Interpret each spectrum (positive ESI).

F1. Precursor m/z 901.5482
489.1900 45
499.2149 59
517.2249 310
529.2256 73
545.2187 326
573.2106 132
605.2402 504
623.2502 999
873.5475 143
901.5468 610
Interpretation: Tentative composition C55H73N4O7+. Eluted at 7.5 min.

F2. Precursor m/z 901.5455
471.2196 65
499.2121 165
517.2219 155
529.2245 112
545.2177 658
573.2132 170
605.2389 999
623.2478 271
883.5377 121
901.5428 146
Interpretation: C55H73N4O7+; most likely C55H72N4O7 as [M+H]+. No structure assigned. Eluted at 7.3 min.

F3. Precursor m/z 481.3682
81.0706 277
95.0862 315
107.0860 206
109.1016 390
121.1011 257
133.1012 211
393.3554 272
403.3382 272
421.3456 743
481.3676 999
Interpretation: The ion is C32H49O3+. Eluted at 7.4 min.
Assigned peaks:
481.3676 C32H49O3+ (precursor)
403.3382 C30H43+
109.1016 C8H13+
107.0860 C8H11+
95.0862 C7H11+
81.0706 C6H9+

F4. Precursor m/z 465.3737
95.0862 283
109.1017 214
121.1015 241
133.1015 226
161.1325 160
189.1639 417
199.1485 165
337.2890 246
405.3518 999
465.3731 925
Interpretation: The ion is C32H49O2+. Eluted at 7.3 min.
Assigned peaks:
465.3731 C32H49O2+ (precursor)
199.1485 C15H19+
189.1639 C14H21+
161.1325 C12H17+
109.1017 C8H13+
95.0862 C7H11+

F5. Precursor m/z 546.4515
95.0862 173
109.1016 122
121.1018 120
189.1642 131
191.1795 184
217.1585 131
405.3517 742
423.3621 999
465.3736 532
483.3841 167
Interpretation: C34H60NO4+; most likely C34H56O4 as [M+NH4]+. No structure assigned. Eluted at 7.2 min.

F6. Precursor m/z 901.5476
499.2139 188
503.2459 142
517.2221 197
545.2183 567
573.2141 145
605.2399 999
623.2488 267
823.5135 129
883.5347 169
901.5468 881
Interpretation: C55H73N4O7+; most likely C55H72N4O7 as [M+H]+. No structure assigned. Eluted at 7.4 min.

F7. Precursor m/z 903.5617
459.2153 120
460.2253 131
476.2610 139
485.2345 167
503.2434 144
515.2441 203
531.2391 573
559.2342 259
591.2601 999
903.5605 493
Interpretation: Tentative composition C55H75N4O7+. This scan alone may not settle the call. Eluted at 7.4 min.
Assigned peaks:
903.5605 C55H75N4O7+ (precursor)
559.2342 C31H33N3O7+•
531.2391 C32H35O7+
515.2441 C32H35O6+
476.2610 C33H34NO2+
460.2253 C27H30N3O4+
459.2153 C24H31N2O7+

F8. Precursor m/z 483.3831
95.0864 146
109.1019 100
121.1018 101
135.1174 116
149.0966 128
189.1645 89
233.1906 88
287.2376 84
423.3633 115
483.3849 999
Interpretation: The ion is C32H51O3+. This scan alone may not settle the call. Eluted at 7.3 min.
Assigned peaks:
483.3849 C32H51O3+ (precursor)
423.3633 C30H47O+
287.2376 C20H31O+
233.1906 C16H25O+
189.1645 C14H21+
149.0966 C10H13O+
135.1174 C10H15+
109.1019 C8H13+
95.0864 C7H11+

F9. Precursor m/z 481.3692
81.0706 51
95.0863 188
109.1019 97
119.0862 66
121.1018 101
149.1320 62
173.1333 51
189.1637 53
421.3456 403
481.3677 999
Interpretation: The ion is C32H49O3+. Class: Prenol lipids. Eluted at 7.5 min.
Assigned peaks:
481.3677 C32H49O3+ (precursor)
189.1637 C14H21+
173.1333 C13H17+
119.0862 C9H11+
109.1019 C8H13+
95.0863 C7H11+
81.0706 C6H9+

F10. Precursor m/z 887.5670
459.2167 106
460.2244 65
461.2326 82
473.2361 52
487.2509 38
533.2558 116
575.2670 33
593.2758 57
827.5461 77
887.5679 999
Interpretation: Tentative composition C55H75N4O6+. Eluted at 7.3 min.
Assigned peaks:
887.5679 C55H75N4O6+ (precursor)
575.2670 C35H35N4O4+
533.2558 C33H33N4O3+
473.2361 C31H29N4O+
461.2326 C27H31N3O4+•
460.2244 C27H30N3O4+
459.2167 C27H29N3O4+•

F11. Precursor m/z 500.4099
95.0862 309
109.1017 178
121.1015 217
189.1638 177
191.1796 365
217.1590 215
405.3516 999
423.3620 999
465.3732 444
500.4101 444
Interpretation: C32H54NO3+; most likely C32H50O3 as [M+NH4]+. No structure assigned. Eluted at 7.2 min.
Assigned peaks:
500.4101 C32H54NO3+ (precursor)
465.3732 C32H49O2+
217.1590 C15H21O+
191.1796 C14H23+
189.1638 C14H21+
109.1017 C8H13+
95.0862 C7H11+

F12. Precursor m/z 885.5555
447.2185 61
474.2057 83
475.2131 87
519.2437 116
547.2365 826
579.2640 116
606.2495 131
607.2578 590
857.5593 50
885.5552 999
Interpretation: [M+H]+ of C55H72N4O6; a weak lead is Pheophytin-b, C=Cc1c(C)c2cc3nc(c4c5[nH]c(cc6nc(cc1[nH]2)C(C=O)=C6CC)c(C)c5C(=O)C4C(=O)OC)C(CCC(=O)OCC=C(C)CCCC(C)CCCC(C)CCCC(C)C)C3C or something close to it. Eluted at 7.6 min.
Assigned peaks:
885.5552 C55H73N4O6+ (precursor)
857.5593 C54H73N4O5+
607.2578 C35H35N4O6+
606.2495 C35H34N4O6+•
579.2640 C34H35N4O5+
547.2365 C33H31N4O4+
519.2437 C34H33NO4+•
475.2131 C29H31O6+
Candidates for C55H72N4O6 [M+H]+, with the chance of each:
Pheophytin-b, C=Cc1c(C)c2cc3nc(c4c5[nH]c(cc6nc(cc1[nH]2)C(C=O)=C6CC)c(C)c5C(=O)C4C(=O)OC)C(CCC(=O)OCC=C(C)CCCC(C)CCCC(C)CCCC(C)C)C3C: 65%
something else: 35%

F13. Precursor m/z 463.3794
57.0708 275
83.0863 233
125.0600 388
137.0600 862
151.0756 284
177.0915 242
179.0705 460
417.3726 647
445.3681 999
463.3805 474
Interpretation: Tentative composition C29H51O4+. Eluted at 7.4 min.
Assigned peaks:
463.3805 C29H51O4+ (precursor)
445.3681 C29H49O3+
179.0705 C10H11O3+
177.0915 C11H13O2+
151.0756 C9H11O2+
137.0600 C8H9O2+
125.0600 C7H9O2+
83.0863 C6H11+
57.0708 C4H9+
Candidates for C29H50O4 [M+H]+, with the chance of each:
Alpha-Tocospiro A, CC(=O)C1(O)C(C)=C(C)C(=O)C12CCC(C)(CCCC(C)CCCC(C)CCCC(C)C)O2: 15%
CC(=O)C12OC(C)(CCCC(C)CCCC(C)CCCC(C)C)CCC1(O)C(=O)C(C)=C2C: 12%
CC1=C(CCC(C)(O)CCCC(C)CCCC(C)CCCC(C)C)C(=O)C2(C)OC2(C)C1=O: 5%
6-henicosyl-2,4-dihydroxy-3-methylbenzoic acid, CCCCCCCCCCCCCCCCCCCCCc1cc(O)c(C)c(O)c1C(=O)O: 5%
something else: 63%

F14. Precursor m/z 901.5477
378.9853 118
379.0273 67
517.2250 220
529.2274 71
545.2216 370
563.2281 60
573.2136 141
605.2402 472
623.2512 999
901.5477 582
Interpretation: Tentative composition C55H73N4O7+. Eluted at 7.5 min.
Assigned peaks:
901.5477 C55H73N4O7+ (precursor)
623.2512 C35H35N4O7+
605.2402 C35H33N4O6+
545.2216 C33H29N4O4+
Candidates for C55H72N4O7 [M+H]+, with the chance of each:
C=Cc1c(C)c2cc3nc(c4c5[nH]c(cc6nc(cc1[nH]2)C(C=O)=C6CC)c(C)c5C(=O)C4(O)C(=O)OC)C(CCC(=O)OCC=C(C)CCCC(C)CCCC(C)CCCC(C)C)C3C: 43%
something else: 57%

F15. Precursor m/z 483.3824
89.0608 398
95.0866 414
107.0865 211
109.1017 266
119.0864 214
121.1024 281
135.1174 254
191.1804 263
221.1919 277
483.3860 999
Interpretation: C32H51O3+; most likely C32H50O3 as [M+H]+. No structure assigned. This scan alone may not settle the call. Eluted at 7.6 min.
Assigned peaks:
483.3860 C32H51O3+ (precursor)
221.1919 C15H25O+
191.1804 C14H23+
135.1174 C10H15+
119.0864 C9H11+
109.1017 C8H13+
107.0865 C8H11+
95.0866 C7H11+

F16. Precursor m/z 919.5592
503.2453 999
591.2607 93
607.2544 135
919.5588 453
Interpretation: Tentative composition C55H75N4O8+. This ion alone may not settle the call. Eluted at 7.3 min.

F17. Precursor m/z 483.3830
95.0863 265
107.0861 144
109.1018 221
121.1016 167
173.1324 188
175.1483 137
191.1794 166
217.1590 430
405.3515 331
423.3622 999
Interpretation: C32H51O3+; most likely C32H50O3 as [M+H]+. No structure assigned. Eluted at 7.2 min.
Assigned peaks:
217.1590 C15H21O+
191.1794 C14H23+
175.1483 C13H19+
173.1324 C13H17+
109.1018 C8H13+
107.0861 C8H11+
95.0863 C7H11+

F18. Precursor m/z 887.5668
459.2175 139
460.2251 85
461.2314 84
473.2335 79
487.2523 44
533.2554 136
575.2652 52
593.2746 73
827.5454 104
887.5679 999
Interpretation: Tentative composition C55H75N4O6+. Eluted at 7.2 min.
Assigned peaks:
887.5679 C55H75N4O6+ (precursor)
533.2554 C33H33N4O3+
487.2523 C32H31N4O+
473.2335 C30H33O5+
461.2314 C27H31N3O4+•
460.2251 C27H30N3O4+

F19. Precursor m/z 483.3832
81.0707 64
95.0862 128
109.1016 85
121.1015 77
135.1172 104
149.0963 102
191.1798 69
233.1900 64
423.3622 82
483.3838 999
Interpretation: The ion is C32H51O3+. This scan alone may not settle the call. Eluted at 7.3 min.
Assigned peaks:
483.3838 C32H51O3+ (precursor)
191.1798 C14H23+
149.0963 C10H13O+
135.1172 C10H15+
109.1016 C8H13+
95.0862 C7H11+
81.0707 C6H9+

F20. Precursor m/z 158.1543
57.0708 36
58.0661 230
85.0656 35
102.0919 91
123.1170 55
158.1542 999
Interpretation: Likely 2,2,6,6-Tetramethyl-4-piperidinol, CC1(C)CC(O)CC(C)(C)N1 (C9H19NO, [M+H]+). Eluted at 7.4 min.
Assigned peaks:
158.1542 C9H20NO+ (precursor)
123.1170 C9H15+
102.0919 C5H12NO+
85.0656 C5H9O+
58.0661 C3H8N+
57.0708 C4H9+
Candidates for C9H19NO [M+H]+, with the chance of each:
2,2,6,6-Tetramethyl-4-piperidinol, CC1(C)CC(O)CC(C)(C)N1: 77%
something else: 23%

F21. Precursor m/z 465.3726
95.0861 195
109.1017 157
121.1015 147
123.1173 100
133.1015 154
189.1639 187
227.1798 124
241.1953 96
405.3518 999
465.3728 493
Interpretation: The ion is C32H49O2+. Eluted at 7.2 min.

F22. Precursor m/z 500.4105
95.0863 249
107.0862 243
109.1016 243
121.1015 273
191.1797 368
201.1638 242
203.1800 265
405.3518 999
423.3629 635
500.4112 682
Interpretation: C32H54NO3+; most likely C32H50O3 as [M+NH4]+. No structure assigned. Eluted at 7.5 min.
Assigned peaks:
500.4112 C32H54NO3+ (precursor)
423.3629 C30H47O+
203.1800 C15H23+
201.1638 C15H21+
191.1797 C14H23+
109.1016 C8H13+
107.0862 C8H11+
95.0863 C7H11+

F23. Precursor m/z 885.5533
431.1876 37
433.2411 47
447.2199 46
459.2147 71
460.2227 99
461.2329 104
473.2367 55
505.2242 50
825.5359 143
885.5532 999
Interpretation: Tentative composition C55H73N4O6+. Eluted at 7.5 min.
Assigned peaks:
885.5532 C55H73N4O6+ (precursor)
825.5359 C53H69N4O4+
505.2242 C31H29N4O3+
473.2367 C31H29N4O+
433.2411 C29H29N4+
Candidates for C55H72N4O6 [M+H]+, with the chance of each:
Pheophytin-b, C=Cc1c(C)c2cc3nc(c4c5[nH]c(cc6nc(cc1[nH]2)C(C=O)=C6CC)c(C)c5C(=O)C4C(=O)OC)C(CCC(=O)OCC=C(C)CCCC(C)CCCC(C)CCCC(C)C)C3C: 21%
C=CC1=C(C)C2=NC1=CC1=NC(=CC3=NC4=C(C5=NC(=C2)C(C)C5CCC(=O)OCC=C(C)CCCC(C)CCCC(C)CCCC(C)C)C(O)(C(=O)OC)C(=O)C4=C3C)C(CC)=C1C: 4%
C=Cc1c(C)c2cc3nc(c4c5[nH]c(cc6nc(cc1[nH]2)C(C)=C6CC)c(C)c5C(=O)C4C(=O)OC)C(CCC(=O)OCC=C(C)CCCC(C)CCC(=O)C(C)CCCC(C)C)C3C (in silico): 3%
something else: 72%

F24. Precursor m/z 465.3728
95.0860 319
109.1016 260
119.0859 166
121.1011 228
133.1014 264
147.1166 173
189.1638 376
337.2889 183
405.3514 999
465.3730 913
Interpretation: The ion is C32H49O2+. Eluted at 7.3 min.
Assigned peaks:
465.3730 C32H49O2+ (precursor)
189.1638 C14H21+
147.1166 C11H15+
119.0859 C9H11+
109.1016 C8H13+
95.0860 C7H11+

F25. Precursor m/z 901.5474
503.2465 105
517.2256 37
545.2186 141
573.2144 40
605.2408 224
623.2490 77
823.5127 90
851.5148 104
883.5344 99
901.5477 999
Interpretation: Tentative composition C55H73N4O7+. Eluted at 7.4 min.
Assigned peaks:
901.5477 C55H73N4O7+ (precursor)
851.5148 C54H67N4O5+
605.2408 C35H33N4O6+
573.2144 C34H29N4O5+
545.2186 C30H31N3O7+•
Candidates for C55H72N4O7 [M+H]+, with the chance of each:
C=Cc1c(C)c2cc3nc(c4c5[nH]c(cc6nc(cc1[nH]2)C(C=O)=C6CC)c(C)c5C(=O)C4(O)C(=O)OC)C(CCC(=O)OCC=C(C)CCCC(C)CCCC(C)CCCC(C)C)C3C: 14%
C=CC1=C(C)C2=NC1=CC1=NC(=C(CC)C1=CO)C=C1N=C3C(=C1C)C(=O)C(O)(C(=O)OC)C3=C1NC(=C2)C(C)C1CCC(=O)OCC=C(C)CCCC(C)CCCC(C)CCCC(C)C: 12%
C=CC1=C(C)C2=NC1=CC1=NC(=C(CC)C1=CO)C=c1[nH]c3c(c1C)C(=O)C(O)(C(=O)OC)C=3C1=NC(=C2)C(C)C1CCC(=O)OCC=C(C)CCCC(C)CCCC(C)CCCC(C)C: 9%
something else: 65%

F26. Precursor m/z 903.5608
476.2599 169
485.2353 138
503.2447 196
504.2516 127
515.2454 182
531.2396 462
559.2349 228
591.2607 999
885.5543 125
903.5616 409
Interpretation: Tentative composition C55H75N4O7+. This scan alone may not settle the call. Eluted at 7.4 min.
Assigned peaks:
903.5616 C55H75N4O7+ (precursor)
885.5543 C55H73N4O6+
591.2607 C35H35N4O5+
559.2349 C34H31N4O4+
504.2516 C29H34N3O5+
476.2599 C33H34NO2+

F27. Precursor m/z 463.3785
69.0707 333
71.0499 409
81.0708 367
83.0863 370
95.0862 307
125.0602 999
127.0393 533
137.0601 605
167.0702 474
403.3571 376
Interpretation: C29H51O4+; most likely C29H50O4 as [M+H]+. No structure assigned. Eluted at 7.3 min.
Assigned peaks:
167.0702 C9H11O3+
137.0601 C8H9O2+
127.0393 C6H7O3+
125.0602 C7H9O2+
95.0862 C7H11+
83.0863 C6H11+
81.0708 C6H9+
71.0499 C4H7O+
69.0707 C5H9+
Candidates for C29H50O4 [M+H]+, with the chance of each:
Alpha-Tocospiro A, CC(=O)C1(O)C(C)=C(C)C(=O)C12CCC(C)(CCCC(C)CCCC(C)CCCC(C)C)O2: 25%
CC(=O)C12OC(C)(CCCC(C)CCCC(C)CCCC(C)C)CCC1(O)C(=O)C(C)=C2C: 18%
CC1=C(C)C(=O)C2(CCC(C)(O)CCCC(C)CCCC(C)CCCC(C)C)OC2(C)C1=O: 15%
something else: 42%

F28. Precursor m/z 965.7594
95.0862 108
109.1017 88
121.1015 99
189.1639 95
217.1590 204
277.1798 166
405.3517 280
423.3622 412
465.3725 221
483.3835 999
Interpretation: Possibly a dimer of the ion at 483.3835. Small ions: 109.1017 C8H13+, 95.0862 C7H11+. Eluted at 7.3 min.

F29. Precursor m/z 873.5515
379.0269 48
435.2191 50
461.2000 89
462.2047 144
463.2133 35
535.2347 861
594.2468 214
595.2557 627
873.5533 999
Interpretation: C54H73N4O6+; most likely C54H72N4O6 as [M+H]+. No structure assigned. Eluted at 7.5 min.
Assigned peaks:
873.5533 C54H73N4O6+ (precursor)
595.2557 C34H35N4O6+
535.2347 C32H31N4O4+
463.2133 C28H31O6+
462.2047 C26H28N3O5+
461.2000 C29H25N4O2+
Candidates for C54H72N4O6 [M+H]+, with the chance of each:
CCC1=C(C)c2cc3[nH]c(cc4nc(c5c6[nH]c(cc1n2)c(C)c6C(=O)C5C(=O)OC)C(CCC(=O)OCC=C(C)CCCC(C)CCCC(C)CCCC(C)C)C4C)c(C)c3C=O: 30%
C=CC1=C(C)C2=NC1=CC1=NC(=CC3=C(C)C4=C(O)C(O)(C(=O)OC)C(=C5NC(=C2)CC5CCC(=O)OCC=C(C)CCCC(C)CCCC(C)CCCC(C)C)C4=N3)C(CC)=C1C: 5%
something else: 65%

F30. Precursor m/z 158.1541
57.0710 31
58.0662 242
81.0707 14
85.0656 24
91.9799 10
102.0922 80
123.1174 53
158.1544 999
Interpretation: Likely 2,2,6,6-Tetramethyl-4-piperidinol, CC1(C)CC(O)CC(C)(C)N1 (C9H19NO, [M+H]+). Eluted at 7.3 min.
Assigned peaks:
158.1544 C9H20NO+ (precursor)
123.1174 C9H15+
102.0922 C5H12NO+
85.0656 C5H9O+
81.0707 C6H9+
58.0662 C3H8N+
57.0710 C4H9+
Candidates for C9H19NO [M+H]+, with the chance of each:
2,2,6,6-Tetramethyl-4-piperidinol, CC1(C)CC(O)CC(C)(C)N1: 77%
something else: 23%

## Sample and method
Organism: Ficus racemosa
MS platform: Q Exactive
Extract: ethyl acetate (100%)
Method: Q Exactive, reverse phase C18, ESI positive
Material: leaves
Title: sdiv ecometabolomics toydataset
Keywords: ecometabolomics
Repository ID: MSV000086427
